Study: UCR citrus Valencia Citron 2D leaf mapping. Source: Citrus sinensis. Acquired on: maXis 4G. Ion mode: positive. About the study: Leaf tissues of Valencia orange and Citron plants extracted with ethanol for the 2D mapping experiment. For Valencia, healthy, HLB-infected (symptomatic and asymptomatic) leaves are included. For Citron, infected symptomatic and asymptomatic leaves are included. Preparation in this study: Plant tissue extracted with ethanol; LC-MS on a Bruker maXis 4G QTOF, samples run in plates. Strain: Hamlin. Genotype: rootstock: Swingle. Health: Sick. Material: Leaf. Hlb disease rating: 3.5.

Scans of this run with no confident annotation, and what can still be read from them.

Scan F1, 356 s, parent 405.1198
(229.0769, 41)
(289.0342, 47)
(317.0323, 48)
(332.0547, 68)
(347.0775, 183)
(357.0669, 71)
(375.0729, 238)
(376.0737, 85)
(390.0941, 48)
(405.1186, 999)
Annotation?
C20H21O9+; most likely C20H20O9 as [M+H]+. No structure assigned. Class: Flavonoids. Confidence 0.82.
Fragment ions: m/z 289.0342 C14H9O7+ loss of C6H12O2; m/z 347.0775 C17H15O8+ loss of C3H6O; m/z 375.0729 C18H15O9+ loss of C2H6; m/z 405.1186 C20H21O9+ precursor
Candidates for C20H20O9 [M+H]+, with the chance of each: COc1ccc(-c2oc3c(OC)c(OC)c(O)c(O)c3c(=O)c2OC)cc1OC 0.21; 5,4'-Dihydroxy-3,6,7,8,3'-pentamethoxyflavone, COc1cc(-c2oc3c(OC)c(OC)c(OC)c(O)c3c(=O)c2OC)ccc1O 0.15; 5,3'-dihydroxy-3,6,7,8,4'-pentamethoxyflavone, COc1ccc(-c2oc3c(OC)c(OC)c(OC)c(O)c3c(=O)c2OC)cc1O 0.04; other 0.60

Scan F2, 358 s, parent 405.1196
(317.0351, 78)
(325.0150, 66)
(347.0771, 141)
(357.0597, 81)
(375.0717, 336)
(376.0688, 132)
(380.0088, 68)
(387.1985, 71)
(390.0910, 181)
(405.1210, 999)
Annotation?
Best ion formula, uncertain: C20H21O9+.

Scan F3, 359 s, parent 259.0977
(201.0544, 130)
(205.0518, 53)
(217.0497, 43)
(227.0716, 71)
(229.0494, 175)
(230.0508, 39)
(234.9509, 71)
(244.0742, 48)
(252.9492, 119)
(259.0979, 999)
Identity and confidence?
Best ion formula, uncertain: C15H15O4+.

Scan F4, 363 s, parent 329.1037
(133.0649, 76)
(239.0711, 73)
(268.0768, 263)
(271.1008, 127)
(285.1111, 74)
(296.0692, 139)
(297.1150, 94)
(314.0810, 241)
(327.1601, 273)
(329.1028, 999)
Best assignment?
The ion is C18H17O6+. A better scan would help confirm this.

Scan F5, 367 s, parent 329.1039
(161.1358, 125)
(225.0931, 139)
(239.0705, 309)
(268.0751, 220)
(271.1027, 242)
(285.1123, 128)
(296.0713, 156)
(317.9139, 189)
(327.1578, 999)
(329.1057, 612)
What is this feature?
Losses from the precursor: CO2 to 285.1123. No confident formula. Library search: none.

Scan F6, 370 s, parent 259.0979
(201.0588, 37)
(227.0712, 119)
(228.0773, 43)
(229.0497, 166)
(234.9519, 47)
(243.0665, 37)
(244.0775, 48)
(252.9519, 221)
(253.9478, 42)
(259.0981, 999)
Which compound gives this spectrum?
C15H15O4+; most likely C15H14O4 as [M+H]+. No structure assigned.

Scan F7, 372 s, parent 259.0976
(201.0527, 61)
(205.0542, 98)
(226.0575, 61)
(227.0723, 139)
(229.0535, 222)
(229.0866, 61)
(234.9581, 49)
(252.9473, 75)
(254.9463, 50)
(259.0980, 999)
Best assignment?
Best ion formula, uncertain: C15H15O4+.

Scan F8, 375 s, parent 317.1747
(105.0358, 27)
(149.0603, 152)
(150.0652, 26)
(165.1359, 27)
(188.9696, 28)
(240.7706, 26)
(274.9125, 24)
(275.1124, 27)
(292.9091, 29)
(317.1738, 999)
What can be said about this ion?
Best ion formula, uncertain: C17H26NaO4+. A better scan would help confirm this.

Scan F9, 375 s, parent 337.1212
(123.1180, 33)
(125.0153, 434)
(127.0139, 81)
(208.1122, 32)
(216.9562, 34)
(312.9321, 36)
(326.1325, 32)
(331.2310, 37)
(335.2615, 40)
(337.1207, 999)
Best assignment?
Likely Fenbuconazole, N#CC(CCc1ccc(Cl)cc1)(Cn1cncn1)c1ccccc1 (C19H17ClN4, [M+H]+). Confidence 0.82.
Fragment ions: m/z 125.0153 C7H6Cl+ chlorobenzyl; m/z 208.1122 C15H14N+ loss of C4H4ClN3; m/z 337.1207 C19H18ClN4+ precursor
Candidates for C19H17ClN4 [M+H]+, with the chance of each: Fenbuconazole, N#CC(CCc1ccc(Cl)cc1)(Cn1cncn1)c1ccccc1 0.82; other 0.18

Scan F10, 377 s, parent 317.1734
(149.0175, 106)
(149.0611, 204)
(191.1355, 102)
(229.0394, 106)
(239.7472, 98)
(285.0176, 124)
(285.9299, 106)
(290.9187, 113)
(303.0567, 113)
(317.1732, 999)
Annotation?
Best ion formula, uncertain: C17H26NaO4+. A better scan would help confirm this.

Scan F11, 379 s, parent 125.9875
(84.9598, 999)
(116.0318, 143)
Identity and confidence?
Probably not a sample metabolite as such: calcium adduct ion, CaC3H4NO2+. A better scan would help confirm this. Confidence 0.79.

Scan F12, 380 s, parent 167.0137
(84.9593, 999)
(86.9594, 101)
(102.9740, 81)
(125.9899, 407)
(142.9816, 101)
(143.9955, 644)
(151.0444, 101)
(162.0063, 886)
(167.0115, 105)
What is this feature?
Reads as inorganic or metal-containing ion. Confidence 0.80.

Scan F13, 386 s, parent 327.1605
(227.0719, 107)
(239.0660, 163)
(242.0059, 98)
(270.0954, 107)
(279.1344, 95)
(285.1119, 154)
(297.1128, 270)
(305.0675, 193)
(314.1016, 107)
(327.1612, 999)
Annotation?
Best ion formula, uncertain: C20H23O4+. A better scan would help confirm this.

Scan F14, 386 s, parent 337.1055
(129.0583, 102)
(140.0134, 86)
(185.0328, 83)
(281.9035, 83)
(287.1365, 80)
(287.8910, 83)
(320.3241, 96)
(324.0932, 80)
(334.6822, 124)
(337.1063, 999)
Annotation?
Best ion formula, uncertain: C18H18NaO5+. This ion alone may not settle the call.

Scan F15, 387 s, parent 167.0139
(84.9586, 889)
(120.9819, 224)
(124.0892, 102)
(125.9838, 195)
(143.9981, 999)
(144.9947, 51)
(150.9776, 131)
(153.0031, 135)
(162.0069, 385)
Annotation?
Probably not a sample metabolite as such: calcium adduct ion, CaC5H7N2O2+. A better scan would help confirm this. Confidence 0.79.

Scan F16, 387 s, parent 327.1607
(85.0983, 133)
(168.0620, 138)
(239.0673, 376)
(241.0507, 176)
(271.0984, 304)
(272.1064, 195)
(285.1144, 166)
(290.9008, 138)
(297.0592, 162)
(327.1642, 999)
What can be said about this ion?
Losses from the precursor: C3H6 to 285.1144, C4H8 to 271.0984. No confident formula. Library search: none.

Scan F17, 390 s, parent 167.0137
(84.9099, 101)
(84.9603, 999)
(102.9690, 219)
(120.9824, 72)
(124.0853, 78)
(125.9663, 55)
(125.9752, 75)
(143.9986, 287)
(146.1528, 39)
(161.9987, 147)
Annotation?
Reads as inorganic or metal-containing ion. Confidence 0.80.

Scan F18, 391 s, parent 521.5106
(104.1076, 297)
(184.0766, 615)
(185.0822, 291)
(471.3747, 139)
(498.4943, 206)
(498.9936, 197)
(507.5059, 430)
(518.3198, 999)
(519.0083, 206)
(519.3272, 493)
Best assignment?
Small ions: 104.1076 C5H14NO+. No confident formula. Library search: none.

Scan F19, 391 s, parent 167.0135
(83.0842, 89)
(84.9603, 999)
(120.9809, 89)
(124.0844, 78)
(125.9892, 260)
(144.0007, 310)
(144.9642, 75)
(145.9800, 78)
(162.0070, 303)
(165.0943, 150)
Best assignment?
Probably not a sample metabolite as such: manganese adduct ion, MnC6H10NO+. Confidence 0.63.

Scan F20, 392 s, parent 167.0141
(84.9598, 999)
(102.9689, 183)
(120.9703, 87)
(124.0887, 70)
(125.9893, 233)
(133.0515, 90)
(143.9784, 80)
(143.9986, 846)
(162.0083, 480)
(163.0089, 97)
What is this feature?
Probably not a sample metabolite as such: manganese adduct ion, MnC6H10NO+. Confidence 0.63.

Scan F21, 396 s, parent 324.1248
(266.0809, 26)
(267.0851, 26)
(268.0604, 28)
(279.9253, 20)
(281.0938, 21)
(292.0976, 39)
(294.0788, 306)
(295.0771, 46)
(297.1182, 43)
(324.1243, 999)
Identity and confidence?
The ion is C19H18NO4+. A better scan would help confirm this.

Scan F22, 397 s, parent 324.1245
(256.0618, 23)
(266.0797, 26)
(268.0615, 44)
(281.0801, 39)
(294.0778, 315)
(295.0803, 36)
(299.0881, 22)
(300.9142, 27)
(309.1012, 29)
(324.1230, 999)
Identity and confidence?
Best ion formula, uncertain: C19H18NO4+. Confidence 0.73.
Fragment ions: m/z 256.0618 C14H10NO4+ loss of C5H8; m/z 266.0797 C16H12NO3+ loss of C3H6O; m/z 268.0615 C15H10NO4+ loss of C4H8; m/z 281.0801 C17H13O4+ loss of C2H5N; m/z 294.0778 C17H12NO4+ loss of C2H6; m/z 324.1230 C19H18NO4+ precursor

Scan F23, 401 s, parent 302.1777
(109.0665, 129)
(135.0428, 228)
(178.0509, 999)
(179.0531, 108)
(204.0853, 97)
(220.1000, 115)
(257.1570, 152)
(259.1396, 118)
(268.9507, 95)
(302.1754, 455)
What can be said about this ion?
Best ion formula, uncertain: C18H24NO3+. A better scan would help confirm this. Confidence 0.90.
Fragment ions: m/z 135.0428 C8H7O2+ loss of C10H17NO; m/z 178.0509 C9H8NO3+ loss of C9H16; m/z 302.1754 C18H24NO3+ precursor

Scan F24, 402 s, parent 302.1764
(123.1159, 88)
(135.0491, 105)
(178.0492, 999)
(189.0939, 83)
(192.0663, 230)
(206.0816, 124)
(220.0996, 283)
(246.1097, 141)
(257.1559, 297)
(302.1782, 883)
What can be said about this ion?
Losses from the precursor: CH3NO to 257.1559. Tentative formulas, best first: C18H24NO3+ (50% of fragment height). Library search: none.

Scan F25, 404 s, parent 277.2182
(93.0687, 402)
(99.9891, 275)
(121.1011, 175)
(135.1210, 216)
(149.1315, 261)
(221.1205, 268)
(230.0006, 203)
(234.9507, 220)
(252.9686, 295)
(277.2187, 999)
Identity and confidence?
Best ion formula, uncertain: C18H29O2+. A better scan would help confirm this. Much of the strong signal is not assigned to this ion.

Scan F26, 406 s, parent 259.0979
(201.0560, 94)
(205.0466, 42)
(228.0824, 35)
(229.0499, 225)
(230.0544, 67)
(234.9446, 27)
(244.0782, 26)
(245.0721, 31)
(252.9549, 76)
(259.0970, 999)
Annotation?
C15H15O4+; most likely C15H14O4 as [M+H]+. No structure assigned.

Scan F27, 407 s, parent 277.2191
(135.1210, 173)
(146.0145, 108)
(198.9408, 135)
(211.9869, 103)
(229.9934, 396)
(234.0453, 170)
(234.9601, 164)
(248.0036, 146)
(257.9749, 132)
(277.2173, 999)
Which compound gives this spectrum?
No confident formula. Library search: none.

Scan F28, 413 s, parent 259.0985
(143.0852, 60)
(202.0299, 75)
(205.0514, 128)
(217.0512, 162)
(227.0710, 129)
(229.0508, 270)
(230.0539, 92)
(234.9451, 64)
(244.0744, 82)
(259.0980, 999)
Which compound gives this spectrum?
Best ion formula, uncertain: C15H15O4+.

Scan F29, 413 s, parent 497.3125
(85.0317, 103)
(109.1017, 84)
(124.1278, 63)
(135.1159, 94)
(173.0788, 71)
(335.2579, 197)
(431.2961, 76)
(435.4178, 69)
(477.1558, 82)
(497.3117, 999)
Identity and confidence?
The ion is C27H45O8+. A better scan would help confirm this.

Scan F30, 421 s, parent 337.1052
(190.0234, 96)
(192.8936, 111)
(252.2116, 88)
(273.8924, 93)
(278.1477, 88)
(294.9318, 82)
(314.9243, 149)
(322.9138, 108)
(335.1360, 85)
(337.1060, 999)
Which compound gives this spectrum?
Best ion formula, uncertain: C20H17O5+. A better scan would help confirm this.

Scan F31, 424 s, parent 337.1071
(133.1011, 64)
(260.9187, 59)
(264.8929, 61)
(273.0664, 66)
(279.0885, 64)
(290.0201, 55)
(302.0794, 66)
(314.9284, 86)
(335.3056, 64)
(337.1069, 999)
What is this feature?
Best ion formula, uncertain: C18H18NaO5+. This ion alone may not settle the call.

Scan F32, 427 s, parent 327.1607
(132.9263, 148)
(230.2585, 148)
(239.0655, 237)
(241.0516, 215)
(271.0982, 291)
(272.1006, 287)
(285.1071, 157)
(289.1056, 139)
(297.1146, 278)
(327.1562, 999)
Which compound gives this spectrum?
The ion is C20H23O4+. A better scan would help confirm this. Much of the strong signal is not assigned to this ion.

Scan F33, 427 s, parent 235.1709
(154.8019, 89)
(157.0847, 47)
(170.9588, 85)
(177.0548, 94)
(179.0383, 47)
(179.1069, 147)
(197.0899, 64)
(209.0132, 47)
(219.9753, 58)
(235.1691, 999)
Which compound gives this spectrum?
Best ion formula, uncertain: C15H23O2+. A better scan would help confirm this.

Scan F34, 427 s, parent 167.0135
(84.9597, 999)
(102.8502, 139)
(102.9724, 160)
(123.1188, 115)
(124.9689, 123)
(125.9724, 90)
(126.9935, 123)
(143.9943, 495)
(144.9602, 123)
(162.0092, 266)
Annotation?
Probably not a sample metabolite as such: manganese adduct ion, MnC6H10NO+. Confidence 0.63.
